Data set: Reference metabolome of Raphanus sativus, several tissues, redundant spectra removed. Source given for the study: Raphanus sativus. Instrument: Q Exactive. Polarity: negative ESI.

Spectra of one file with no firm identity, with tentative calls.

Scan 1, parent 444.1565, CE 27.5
- ++++ over 50%: 116.051 [C8H6N-],444.156 [C25H22N3O5- (precursor)]
- +++ 15 to 50%: 59.014 [C2H3O2-],160.040 [C9H6NO2-],276.090 [C17H12N2O2-•],283.109 [C16H15N2O3-]
- ++ 4 to 15%: 61.988,71.014 [C3H3O2-],73.030 [C3H5O2-],101.025 [C4H5O3-],117.054,209.119,223.170,240.054,240.091,255.078 [C14H11N2O3-],255.114 [C15H15N2O2-],275.083 [C17H11N2O2-],284.112,327.098,372.136 [C22H18N3O3-],400.165,403.233,426.149
- + up to 4%: 89.024,96.960,199.088,267.078
What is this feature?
Best ion formula, uncertain: C25H22N3O5-.

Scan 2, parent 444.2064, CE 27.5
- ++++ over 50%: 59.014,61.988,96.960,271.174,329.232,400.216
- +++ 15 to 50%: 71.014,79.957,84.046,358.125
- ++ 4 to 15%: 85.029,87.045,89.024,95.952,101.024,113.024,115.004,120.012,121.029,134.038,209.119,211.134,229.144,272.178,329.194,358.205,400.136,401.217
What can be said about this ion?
Fragments with one fitting formula: 121.029 C7H5O2-, 115.004 C4H3O4-, 113.024 C5H5O3-, 101.024 C4H5O3-, 89.024 C3H5O3-, 87.045 C4H7O2-, 85.029 C4H5O2-, 84.046 C4H6NO-, 71.014 C3H3O2-, 59.014 C2H3O2-. No formula scored well. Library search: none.

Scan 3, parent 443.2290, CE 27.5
- ++++ over 50%: 327.218 [C18H31O5-]
- +++ 15 to 50%: 59.014 [C2H3O2-],71.014 [C3H3O2-],96.960,211.134 [C12H19O3-],357.123
- ++ 4 to 15%: 61.988,85.030 [C4H5O2-],97.066 [C6H9O-],115.004 [C4H3O4-],171.103 [C9H15O3-],229.144 [C12H21O4-],328.221,399.133
- + up to 4%: 69.926,73.029,79.957,101.024,103.004,133.014,183.139,221.119,291.197,443.233 [C22H35O9- (precursor)]
What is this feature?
C22H35O9-; most likely C22H36O9 as [M-H]-. No structure assigned.

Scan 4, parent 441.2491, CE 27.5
- ++++ over 50%: 59.014 [C2H3O2-]
- +++ 15 to 50%: 71.014 [C3H3O2-],73.030 [C3H5O2-],101.024 [C4H5O3-]
- ++ 4 to 15%: 83.014 [C4H3O2-],85.030 [C4H5O2-],89.025 [C3H5O3-],113.025 [C5H5O3-]
- + up to 4%: 61.988,70.012,70.016,72.993,96.960,109.066,161.045
Annotation?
C23H37O8-; most likely C23H38O8 as [M-H]-. No structure assigned.

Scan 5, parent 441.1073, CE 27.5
- ++++ over 50%: 96.960 [HO4S-],355.107 [C13H23O9S-]
- +++ 15 to 50%: 59.014 [C2H3O2-],397.117,441.106 [C16H25O12S- (precursor)]
- ++ 4 to 15%: 61.988,71.014 [C3H3O2-],79.957,103.004 [C3H3O4-],133.014 [C4H5O5-],256.997 [C6H9O9S-],356.111
- + up to 4%: 73.030,80.965,85.029,101.024,115.004,164.986,180.981,241.001,398.120
Best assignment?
Best ion formula, uncertain: C16H25O12S-.

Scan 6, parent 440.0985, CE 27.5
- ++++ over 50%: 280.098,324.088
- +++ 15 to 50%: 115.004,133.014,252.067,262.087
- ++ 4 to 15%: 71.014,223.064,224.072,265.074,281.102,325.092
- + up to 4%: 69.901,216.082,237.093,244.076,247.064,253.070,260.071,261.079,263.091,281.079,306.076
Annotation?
Fragments with one fitting formula: 115.004 C4H3O4-, 71.014 C3H3O2-. No formula scored well. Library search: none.

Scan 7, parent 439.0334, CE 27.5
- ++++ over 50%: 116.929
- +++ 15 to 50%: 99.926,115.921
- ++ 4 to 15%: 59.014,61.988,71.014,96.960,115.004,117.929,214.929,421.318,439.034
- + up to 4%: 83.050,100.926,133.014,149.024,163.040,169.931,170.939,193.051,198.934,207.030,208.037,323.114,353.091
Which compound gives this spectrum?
Fragments with one fitting formula: 71.014 C3H3O2-, 59.014 C2H3O2-. No formula scored well. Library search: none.

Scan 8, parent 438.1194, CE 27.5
- ++++ over 50%: 263.095,322.109 [C19H16NO4-]
- +++ 15 to 50%: 71.014 [C3H3O2-],115.004 [C4H3O4-],262.087 [C17H12NO2-],278.119 [C18H16NO2-]
- ++ 4 to 15%: 59.014 [C2H3O2-],116.051 [C8H6N-],246.092,264.098,323.112
- + up to 4%: 96.960,119.050,142.066,163.040,279.121
Which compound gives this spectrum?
Best ion formula, uncertain: C23H20NO8-.

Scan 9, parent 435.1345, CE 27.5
- ++++ over 50%: 143.046 [C5H7N2O3-],306.077 [C10H16N3O6S-]
- +++ 15 to 50%: 74.025 [C2H4NO2-],128.036 [C5H6NO3-],272.089 [C10H14N3O6-]
- ++ 4 to 15%: 58.030 [C2H4NO-],86.025 [C3H4NO2-],87.056 [C3H7N2O-],96.960 [HO4S-],99.056 [C4H7N2O-],146.046 [C5H8NO4-],160.008 [C5H6NO3S-],167.046 [C7H7N2O3-],177.034,179.046 [C8H7N2O3-],210.089 [C9H12N3O3-],254.078 [C10H12N3O5-],288.066,307.079,349.061 [C14H13N4O5S-]
- + up to 4%: 70.034,101.072,127.051,135.056,141.067,145.062,153.067,391.069
What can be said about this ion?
[M-H]- of C19H24N4O6S; a weak lead is NC(CCC(=O)NC(CSCc1c[nH]c2ccccc12)C(=O)NCC(=O)O)C(=O)O or something close to it.
Structure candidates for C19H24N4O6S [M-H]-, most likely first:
- 66% NC(CCC(=O)NC(CSCc1c[nH]c2ccccc12)C(=O)NCC(=O)O)C(=O)O
- 4% NC(CCC(=O)N(CC(=O)O)C(=O)C(N)CSCc1c[nH]c2ccccc12)C(=O)O
- 3% Cc1c(SCC(NC(=O)CCC(N)C(=O)O)C(=O)NCC(=O)O)[nH]c2ccccc12
- 27% something else

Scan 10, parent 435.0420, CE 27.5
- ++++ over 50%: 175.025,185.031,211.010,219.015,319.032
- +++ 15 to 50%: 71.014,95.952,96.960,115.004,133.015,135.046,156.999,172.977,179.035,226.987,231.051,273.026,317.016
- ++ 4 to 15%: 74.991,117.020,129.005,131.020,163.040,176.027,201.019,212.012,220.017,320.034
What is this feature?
Fragments with one fitting formula: 117.020 C4H5O4-, 115.004 C4H3O4-, 71.014 C3H3O2-. No formula scored well. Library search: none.

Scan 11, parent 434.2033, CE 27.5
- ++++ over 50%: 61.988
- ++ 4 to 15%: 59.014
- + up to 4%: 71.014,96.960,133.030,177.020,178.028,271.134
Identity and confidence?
Fragments with one fitting formula: 59.014 C2H3O2-. Candidate ion formulas, none certain: C19H32NO10- (score 0.90, explains 77%). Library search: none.

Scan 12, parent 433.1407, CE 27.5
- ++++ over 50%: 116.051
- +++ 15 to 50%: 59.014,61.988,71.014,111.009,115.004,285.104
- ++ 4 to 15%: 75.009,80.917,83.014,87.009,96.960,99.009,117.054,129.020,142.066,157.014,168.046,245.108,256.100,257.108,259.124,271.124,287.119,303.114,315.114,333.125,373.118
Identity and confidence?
Neutral losses: C6H8O6 to 257.108. Fragments with one fitting formula: 142.066 C10H8N-, 129.020 C5H5O4-, 116.051 C8H6N-, 115.004 C4H3O4-, 111.009 C5H3O3-, 99.009 C4H3O3-, 83.014 C4H3O2-, 71.014 C3H3O2-, 59.014 C2H3O2-. No formula scored well. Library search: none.

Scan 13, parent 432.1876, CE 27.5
- ++++ over 50%: 61.988
- ++ 4 to 15%: 57.976,59.014 [C2H3O2-],128.036 [C5H6NO3-],143.046,254.078,272.089
- + up to 4%: 71.014,74.025,86.025,99.057,179.047,210.089
Annotation?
Best ion formula, uncertain: C19H30NO10-.

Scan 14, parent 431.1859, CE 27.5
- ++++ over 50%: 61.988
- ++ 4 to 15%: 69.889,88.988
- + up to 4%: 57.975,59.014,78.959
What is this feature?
Candidate ion formulas, none certain: C19H31N2O7S- (score 0.36, explains 69%). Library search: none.

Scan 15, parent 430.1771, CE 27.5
- ++++ over 50%: 116.051 [C8H6N-]
- +++ 15 to 50%: 269.130 [C16H17N2O2-],430.177 [C25H24N3O4- (precursor)]
- ++ 4 to 15%: 95.952,96.960,117.054,146.061 [C9H8NO-],226.124 [C15H16NO-],261.103 [C17H13N2O-],386.187 [C24H24N3O2-]
- + up to 4%: 122.061,387.191
What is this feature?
Best ion formula, uncertain: C25H24N3O4-.
